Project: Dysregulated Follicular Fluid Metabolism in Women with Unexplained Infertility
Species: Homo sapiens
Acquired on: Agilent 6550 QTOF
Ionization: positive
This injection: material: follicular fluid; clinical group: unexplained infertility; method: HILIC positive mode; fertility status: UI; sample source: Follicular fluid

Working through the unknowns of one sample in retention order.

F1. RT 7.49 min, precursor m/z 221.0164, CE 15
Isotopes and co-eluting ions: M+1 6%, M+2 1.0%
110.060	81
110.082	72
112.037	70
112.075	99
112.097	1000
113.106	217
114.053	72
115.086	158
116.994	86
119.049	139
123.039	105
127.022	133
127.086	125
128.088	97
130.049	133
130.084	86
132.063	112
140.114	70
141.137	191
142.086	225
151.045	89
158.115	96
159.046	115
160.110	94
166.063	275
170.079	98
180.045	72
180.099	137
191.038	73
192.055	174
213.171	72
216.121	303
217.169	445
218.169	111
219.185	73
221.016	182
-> Ion formula probably C5H11NaO6P+. May be an in-source fragment. Much of the strong signal is not assigned to this ion.

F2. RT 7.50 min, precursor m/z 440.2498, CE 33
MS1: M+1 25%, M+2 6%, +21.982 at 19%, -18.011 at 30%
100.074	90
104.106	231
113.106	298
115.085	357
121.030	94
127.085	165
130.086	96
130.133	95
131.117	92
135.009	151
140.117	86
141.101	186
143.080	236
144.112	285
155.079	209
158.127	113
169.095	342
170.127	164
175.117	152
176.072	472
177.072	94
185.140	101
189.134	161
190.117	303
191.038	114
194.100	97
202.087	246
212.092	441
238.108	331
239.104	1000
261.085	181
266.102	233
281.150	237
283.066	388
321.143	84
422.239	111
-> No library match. Formula: undetermined. Neutral losses: H2O to 422.239. Fragments with one fitting formula: 170.127 C8H16N3O+, 158.127 C7H16N3O+, 144.112 C6H14N3O+, 143.080 C6H11N2O2+, 140.117 C7H14N3+, 130.133 C6H16N3+, 130.086 C6H12NO2+, 113.106 C6H13N2+, 104.106 C5H14NO+.

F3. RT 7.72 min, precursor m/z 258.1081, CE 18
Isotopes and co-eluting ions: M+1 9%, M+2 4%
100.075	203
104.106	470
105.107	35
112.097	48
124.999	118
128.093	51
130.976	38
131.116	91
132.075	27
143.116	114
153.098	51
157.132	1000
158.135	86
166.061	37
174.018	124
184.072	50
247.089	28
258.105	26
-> Composition C8H21NO6P+; not identified further. A better scan would help confirm this.

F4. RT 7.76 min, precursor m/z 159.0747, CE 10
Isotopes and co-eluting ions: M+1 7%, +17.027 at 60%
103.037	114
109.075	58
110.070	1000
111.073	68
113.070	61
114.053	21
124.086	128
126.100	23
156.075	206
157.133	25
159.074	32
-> Ion formula probably C6H11N2O3+. This spectrum alone may not be enough to confirm it. Much of the strong signal is not assigned to this ion.

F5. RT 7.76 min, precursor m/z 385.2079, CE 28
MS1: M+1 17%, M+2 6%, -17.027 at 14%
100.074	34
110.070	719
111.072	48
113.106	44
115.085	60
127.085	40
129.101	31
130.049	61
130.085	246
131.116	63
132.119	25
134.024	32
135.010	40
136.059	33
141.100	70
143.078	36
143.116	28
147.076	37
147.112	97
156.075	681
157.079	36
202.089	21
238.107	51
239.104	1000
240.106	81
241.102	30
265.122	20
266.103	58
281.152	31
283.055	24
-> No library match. Formula: undetermined. Fragments with one fitting formula: 156.075 C6H10N3O2+, 147.112 C6H15N2O2+, 130.049 C5H8NO3+, 115.085 C5H11N2O+, 110.070 C5H8N3+.

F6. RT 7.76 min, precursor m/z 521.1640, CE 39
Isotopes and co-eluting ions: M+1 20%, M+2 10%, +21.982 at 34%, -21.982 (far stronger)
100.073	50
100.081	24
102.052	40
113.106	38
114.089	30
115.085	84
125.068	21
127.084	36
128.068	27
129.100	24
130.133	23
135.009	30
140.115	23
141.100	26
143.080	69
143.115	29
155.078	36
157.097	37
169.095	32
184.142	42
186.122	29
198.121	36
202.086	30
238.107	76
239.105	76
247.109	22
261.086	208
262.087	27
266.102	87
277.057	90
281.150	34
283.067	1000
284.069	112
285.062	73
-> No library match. Formula: undetermined. Fragments with one fitting formula: 143.080 C6H11N2O2+, 115.085 C5H11N2O+.

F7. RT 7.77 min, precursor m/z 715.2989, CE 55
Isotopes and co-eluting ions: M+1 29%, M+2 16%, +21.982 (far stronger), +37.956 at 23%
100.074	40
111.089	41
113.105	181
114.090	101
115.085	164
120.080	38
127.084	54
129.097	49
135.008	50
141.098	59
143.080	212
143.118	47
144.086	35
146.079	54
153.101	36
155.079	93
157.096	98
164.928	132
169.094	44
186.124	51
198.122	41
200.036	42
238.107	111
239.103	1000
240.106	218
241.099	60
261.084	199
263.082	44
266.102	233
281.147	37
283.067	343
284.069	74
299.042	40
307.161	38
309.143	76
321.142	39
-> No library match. Formula: undetermined. Fragments with one fitting formula: 146.079 C6H12NO3+, 143.080 C6H11N2O2+, 115.085 C5H11N2O+.

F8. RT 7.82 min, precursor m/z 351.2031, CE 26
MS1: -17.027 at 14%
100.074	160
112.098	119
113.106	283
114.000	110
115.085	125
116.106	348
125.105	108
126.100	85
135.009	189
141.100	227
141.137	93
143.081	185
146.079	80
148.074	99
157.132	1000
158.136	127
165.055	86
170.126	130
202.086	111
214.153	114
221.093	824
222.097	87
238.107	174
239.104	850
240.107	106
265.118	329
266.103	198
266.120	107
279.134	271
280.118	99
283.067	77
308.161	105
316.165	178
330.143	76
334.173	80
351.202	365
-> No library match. Formula candidates: C14H31N4O4S+ 0.10. Neutral losses: H2O + NH3 to 316.165. Fragments with one fitting formula: 141.137 C8H17N2+, 115.085 C5H11N2O+, 113.106 C6H13N2+.

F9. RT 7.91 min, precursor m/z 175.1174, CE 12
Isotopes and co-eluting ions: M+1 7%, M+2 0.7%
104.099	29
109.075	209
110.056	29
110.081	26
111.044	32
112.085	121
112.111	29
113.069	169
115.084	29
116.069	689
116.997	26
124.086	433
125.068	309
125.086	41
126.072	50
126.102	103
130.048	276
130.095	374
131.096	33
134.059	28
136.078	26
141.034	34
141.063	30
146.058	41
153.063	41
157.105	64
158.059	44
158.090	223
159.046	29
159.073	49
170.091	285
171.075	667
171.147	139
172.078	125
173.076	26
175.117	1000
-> Ion C6H15N4O2+, likely [M+H]+ of C6H14N4O2; structure open.

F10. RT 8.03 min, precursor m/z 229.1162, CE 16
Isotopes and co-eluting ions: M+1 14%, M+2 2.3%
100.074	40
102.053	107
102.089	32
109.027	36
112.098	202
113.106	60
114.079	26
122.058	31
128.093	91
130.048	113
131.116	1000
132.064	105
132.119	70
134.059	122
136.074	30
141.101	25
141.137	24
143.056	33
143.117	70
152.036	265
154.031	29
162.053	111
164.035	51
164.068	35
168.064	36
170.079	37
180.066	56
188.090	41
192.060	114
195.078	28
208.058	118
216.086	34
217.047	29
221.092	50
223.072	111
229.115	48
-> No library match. Formula candidates: C10H17N2O4+ 0.37. Fragments with one fitting formula: 132.064 C5H10NO3+, 130.048 C5H8NO3+, 113.106 C6H13N2+.

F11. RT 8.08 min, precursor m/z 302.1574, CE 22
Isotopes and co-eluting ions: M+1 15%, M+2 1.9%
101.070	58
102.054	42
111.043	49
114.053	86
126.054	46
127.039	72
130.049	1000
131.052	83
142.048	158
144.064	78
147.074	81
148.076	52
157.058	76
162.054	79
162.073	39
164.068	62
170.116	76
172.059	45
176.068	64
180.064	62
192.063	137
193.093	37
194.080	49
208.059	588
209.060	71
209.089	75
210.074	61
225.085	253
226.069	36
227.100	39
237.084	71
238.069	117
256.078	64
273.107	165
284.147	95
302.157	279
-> Ion formula probably C14H24NO6+. This spectrum alone may not be enough to confirm it.

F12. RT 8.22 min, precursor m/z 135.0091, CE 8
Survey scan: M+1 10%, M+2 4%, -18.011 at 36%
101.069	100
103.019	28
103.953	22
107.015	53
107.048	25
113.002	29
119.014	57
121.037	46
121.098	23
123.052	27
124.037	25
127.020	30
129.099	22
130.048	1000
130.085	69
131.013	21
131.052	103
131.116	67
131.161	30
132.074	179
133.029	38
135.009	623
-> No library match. Formula: undetermined.

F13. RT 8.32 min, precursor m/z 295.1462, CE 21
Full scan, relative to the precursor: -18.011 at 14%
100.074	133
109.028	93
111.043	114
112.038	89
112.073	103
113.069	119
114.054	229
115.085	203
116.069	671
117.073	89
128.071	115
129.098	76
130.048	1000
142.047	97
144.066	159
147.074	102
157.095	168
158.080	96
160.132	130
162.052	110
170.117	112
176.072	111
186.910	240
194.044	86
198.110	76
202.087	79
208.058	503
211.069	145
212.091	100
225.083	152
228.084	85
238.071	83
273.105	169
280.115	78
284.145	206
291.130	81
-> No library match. Formula: undetermined. Neutral losses: C6H12O6 to 115.085. Fragments with one fitting formula: 116.069 C5H10NO2+, 115.085 C5H11N2O+, 114.054 C5H8NO2+, 113.069 C5H9N2O+, 112.038 C5H6NO2+, 109.028 C6H5O2+.

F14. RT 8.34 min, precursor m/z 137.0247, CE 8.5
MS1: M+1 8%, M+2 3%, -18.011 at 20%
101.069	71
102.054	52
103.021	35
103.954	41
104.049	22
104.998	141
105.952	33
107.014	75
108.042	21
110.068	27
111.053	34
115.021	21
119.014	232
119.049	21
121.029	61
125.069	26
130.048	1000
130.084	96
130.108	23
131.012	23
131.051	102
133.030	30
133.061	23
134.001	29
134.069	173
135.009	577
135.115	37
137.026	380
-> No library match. Formula: undetermined. Neutral losses: H2O to 119.014, CH4O to 104.998.

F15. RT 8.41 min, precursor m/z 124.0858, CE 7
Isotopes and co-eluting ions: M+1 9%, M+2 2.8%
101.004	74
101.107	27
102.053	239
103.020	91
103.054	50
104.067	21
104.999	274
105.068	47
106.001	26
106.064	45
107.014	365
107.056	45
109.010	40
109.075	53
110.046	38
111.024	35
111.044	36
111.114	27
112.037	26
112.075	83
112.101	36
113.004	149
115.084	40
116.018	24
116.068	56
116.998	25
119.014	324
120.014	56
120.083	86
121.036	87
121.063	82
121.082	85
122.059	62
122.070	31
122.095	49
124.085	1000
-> Ion formula probably C6H10N3+. Much of the strong signal is not assigned to this ion.

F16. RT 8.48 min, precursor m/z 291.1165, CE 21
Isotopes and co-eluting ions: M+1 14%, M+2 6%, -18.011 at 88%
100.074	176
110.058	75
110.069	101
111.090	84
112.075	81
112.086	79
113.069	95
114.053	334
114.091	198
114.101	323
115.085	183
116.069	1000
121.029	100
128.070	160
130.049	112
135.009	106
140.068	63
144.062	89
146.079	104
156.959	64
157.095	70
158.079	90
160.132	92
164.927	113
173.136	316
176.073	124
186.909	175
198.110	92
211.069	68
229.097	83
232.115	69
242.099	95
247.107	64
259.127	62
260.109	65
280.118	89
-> Ion formula probably C11H19N2O7+. Another ion of the same compound would help confirm this.
Annotated peaks: 100.074 = C5H10NO+ | 110.058 = C6H8NO+ | 112.075 = C6H10NO+ | 114.053 = C5H8NO2+ | 114.091 = C6H12NO+ | 115.085 = C5H11N2O+ | 116.069 = C5H10NO2+ | 128.070 = C6H10NO2+ | 130.049 = C5H8NO3+ | 146.079 = C6H12NO3+ | 157.095 = C7H13N2O2+ | 158.079 = C7H12NO3+ | 160.132 = C8H18NO2+ | 211.069 = C9H11N2O4+ loss of C2H8O3 | 232.115 = C10H18NO5+ loss of CHNO2
